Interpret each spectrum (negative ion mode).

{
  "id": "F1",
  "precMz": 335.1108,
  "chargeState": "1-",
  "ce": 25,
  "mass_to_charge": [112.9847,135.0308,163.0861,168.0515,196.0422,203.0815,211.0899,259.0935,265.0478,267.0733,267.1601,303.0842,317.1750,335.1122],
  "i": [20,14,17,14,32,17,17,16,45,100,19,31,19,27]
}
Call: Mass differences fit CH4O to 303.0842. The spectrum may be mixed. Retention time: 1.1 min.

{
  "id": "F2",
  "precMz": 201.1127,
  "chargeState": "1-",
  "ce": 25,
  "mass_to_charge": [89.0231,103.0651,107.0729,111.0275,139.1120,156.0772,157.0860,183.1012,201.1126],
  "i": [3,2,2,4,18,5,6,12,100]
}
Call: Composition C10H17O4-; not identified further. Retention time: 1.1 min.

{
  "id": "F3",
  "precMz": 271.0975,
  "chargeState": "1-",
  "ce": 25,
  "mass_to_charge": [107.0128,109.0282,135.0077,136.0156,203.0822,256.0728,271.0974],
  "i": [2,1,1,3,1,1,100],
  "label": ["","","","C7H4O3-•","","","C16H15O4- (precursor)"]
}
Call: Tentatively Angolensin (r), COc1ccc(C(C)C(=O)c2ccc(O)cc2O)cc1 (C16H16O4, [M-H]-). Retention time: 1.2 min.
Ranked candidates for C16H16O4 [M-H]-: 60% Angolensin (r), COc1ccc(C(C)C(=O)c2ccc(O)cc2O)cc1; 40% other

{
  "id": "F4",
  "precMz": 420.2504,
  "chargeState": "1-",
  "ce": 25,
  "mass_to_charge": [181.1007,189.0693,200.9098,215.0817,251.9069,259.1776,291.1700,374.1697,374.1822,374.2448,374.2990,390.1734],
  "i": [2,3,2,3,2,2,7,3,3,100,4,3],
  "label": ["","","","","","","","","","C21H32N3O3- (loss of CH2O2)","",""]
}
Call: Ion formula probably C22H34N3O5-. Retention time: 1.2 min.

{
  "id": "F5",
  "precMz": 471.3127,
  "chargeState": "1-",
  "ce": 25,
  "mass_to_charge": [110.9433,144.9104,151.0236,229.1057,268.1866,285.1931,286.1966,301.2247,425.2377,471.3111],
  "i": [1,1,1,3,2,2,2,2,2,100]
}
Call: Ion formula probably C29H43O5-. A better scan would help confirm this. Retention time: 1.2 min.

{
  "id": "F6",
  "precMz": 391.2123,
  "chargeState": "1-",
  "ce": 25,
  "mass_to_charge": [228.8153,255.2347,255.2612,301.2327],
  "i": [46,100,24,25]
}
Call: Ion formula probably C22H31O6-. A better scan would help confirm this. Retention time: 1.2 min.

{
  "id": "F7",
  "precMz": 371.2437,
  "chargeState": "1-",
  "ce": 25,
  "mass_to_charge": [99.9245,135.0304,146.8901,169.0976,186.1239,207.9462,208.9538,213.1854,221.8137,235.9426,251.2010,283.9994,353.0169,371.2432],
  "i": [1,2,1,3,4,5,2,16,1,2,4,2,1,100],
  "label": ["","C4H7O5-","","","","","","C13H25O2-","","","C16H27O2-","","","C20H35O6- (precursor)"]
}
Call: Ion formula probably C20H35O6-. A better scan would help confirm this. Retention time: 1.2 min.

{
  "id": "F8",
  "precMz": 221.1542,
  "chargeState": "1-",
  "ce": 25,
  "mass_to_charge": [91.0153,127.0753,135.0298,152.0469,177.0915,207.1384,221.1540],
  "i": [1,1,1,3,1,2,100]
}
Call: Composition C14H21O2-; not identified further. Possibly formed in the source. Retention time: 1.2 min.

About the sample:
Source: Mus musculus
Acquired on: Thermo Q Exactive Plus Orbitrap
Sample metadata: method: negative mode, reversed phase C18; treatment: 24 h fasting, no NAC; genotype: wild type; material: liver; chromatography: Reversed phase; ACQUITY UPLC CSH C18 (100 x 2.1mm,1.7um)
Project: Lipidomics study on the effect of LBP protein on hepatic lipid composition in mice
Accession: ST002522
